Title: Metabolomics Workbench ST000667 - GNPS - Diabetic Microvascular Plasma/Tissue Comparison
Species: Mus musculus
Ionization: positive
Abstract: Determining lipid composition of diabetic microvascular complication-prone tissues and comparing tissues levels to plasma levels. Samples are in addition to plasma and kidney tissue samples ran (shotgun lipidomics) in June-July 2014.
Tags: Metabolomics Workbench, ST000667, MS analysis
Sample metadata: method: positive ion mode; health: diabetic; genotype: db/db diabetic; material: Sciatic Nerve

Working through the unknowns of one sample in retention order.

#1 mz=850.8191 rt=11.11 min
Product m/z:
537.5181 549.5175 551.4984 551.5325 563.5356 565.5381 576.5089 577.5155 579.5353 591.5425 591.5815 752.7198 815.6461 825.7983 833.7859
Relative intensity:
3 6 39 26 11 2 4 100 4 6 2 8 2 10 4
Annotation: The ion is C54H108NO5+. This scan alone may not settle the call.

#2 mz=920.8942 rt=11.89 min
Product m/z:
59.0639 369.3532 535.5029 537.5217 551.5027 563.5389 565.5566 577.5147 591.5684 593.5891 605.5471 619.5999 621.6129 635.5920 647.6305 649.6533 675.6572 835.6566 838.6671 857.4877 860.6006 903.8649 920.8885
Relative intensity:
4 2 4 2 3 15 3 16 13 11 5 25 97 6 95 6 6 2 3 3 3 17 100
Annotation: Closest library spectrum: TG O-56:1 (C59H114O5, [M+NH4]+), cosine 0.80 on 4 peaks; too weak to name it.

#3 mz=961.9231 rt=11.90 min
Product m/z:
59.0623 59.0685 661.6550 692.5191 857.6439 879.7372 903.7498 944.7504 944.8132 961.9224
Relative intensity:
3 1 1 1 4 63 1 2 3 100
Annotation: The ion is C61H121N2O5+. Another ion of the same compound would help confirm this.
